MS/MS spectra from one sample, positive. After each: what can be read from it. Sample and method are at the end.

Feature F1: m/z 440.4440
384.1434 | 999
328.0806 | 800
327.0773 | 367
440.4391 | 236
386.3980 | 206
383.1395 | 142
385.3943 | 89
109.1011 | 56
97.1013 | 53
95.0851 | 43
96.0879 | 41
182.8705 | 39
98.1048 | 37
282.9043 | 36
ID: Ion formula probably C28H58NO2+. This scan alone may not settle the call. Much of the strong signal is not assigned to this ion. Retention 59.5 min.

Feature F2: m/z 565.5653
310.3100 | 999 [C20H40NO+]
282.2788 | 978 [C18H36NO+]
299.3052 | 235 [C18H39N2O+]
327.3365 | 228 [C20H43N2O+]
296.2945 | 218 [C19H38NO+]
281.2949 | 204 [C18H37N2+]
309.3261 | 196 [C20H41N2+]
313.3208 | 47 [C19H41N2O+]
295.3105 | 44 [C19H39N2+]
ID: Likely N-[2-(hexadecanoylamino)ethyl]octadecanamide, CCCCCCCCCCCCCCCCCC(=O)NCCNC(=O)CCCCCCCCCCCCCCC or a close isomer (C36H72N2O2, [M+H]+). Likely class: Fatty Acyls. (p = 0.73). Retention 59.6 min.
Structure candidates for C36H72N2O2 [M+H]+, most likely first: N-[2-(hexadecanoylamino)ethyl]octadecanamide, CCCCCCCCCCCCCCCCCC(=O)NCCNC(=O)CCCCCCCCCCCCCCC 73% | something else 27%

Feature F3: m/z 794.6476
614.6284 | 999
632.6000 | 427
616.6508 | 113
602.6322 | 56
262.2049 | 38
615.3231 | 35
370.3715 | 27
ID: The ion is C47H88NO8+. This scan alone may not settle the call. Retention 59.5 min.

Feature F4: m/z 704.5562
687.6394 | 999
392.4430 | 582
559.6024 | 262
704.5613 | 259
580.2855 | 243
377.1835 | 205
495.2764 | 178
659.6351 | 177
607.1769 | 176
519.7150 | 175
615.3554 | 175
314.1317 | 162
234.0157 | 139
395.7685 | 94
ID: The ion is C39H79NO7P+. This scan alone may not settle the call. Retention 59.5 min.

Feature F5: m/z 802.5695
164.0079 | 999 [C2H8NNaO4P+]
759.5277 | 855 [C43H77NaO7P+]
120.9659 | 700
661.5515 | 657 [C43H74NaO3+]
491.2524 | 462 [C25H41NaO6P+]
307.2989 | 349 [C21H39O+]
184.0729 | 292
639.5693 | 175
145.9973 | 150 [C2H6NNaO3P+]
445.2677 | 111 [C21H43NaO6P+]
414.2734 | 104 [C20H42NNaO4P+]
121.1010 | 91 [C9H13+]
679.5618 | 90
95.0854 | 90 [C7H11+]
ID: Ion formula probably C45H82NNaO7P+. Likely class: Glycerophospholipids. (p = 0.88). Retention 59.6 min.

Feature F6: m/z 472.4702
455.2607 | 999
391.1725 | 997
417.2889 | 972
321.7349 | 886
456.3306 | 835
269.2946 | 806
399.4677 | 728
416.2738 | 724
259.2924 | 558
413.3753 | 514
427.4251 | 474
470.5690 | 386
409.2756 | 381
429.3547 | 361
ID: Ion formula probably C29H62NO3+. This scan alone may not settle the call. Much of the strong signal is not assigned to this ion. Retention 59.4 min.

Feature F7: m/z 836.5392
651.5724 | 999 [C44H75O3+]
738.6643 | 53
777.8391 | 36
184.0820 | 30
629.5704 | 30
ID: Ion formula probably C46H79NO10P+. Retention 59.6 min.

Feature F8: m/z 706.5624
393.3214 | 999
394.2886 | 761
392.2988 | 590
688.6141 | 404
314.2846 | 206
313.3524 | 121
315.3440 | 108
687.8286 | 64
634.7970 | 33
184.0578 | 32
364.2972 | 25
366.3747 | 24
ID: Ion formula probably C39H79NO7P+. The selected precursor is its M+2 isotope peak. Retention 59.6 min.

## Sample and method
Species: Mus musculus
Mass spectrometer: LTQ Orbitrap Velos
Sample metadata: treatment: mock (PBS); time: 1 days; extract: MPLEx chloroform/methanol, lipid phase; strain: C57BL/6J; material: brain cortex; method: LC-MS/MS lipidomics, positive mode, C18 150 mm
Data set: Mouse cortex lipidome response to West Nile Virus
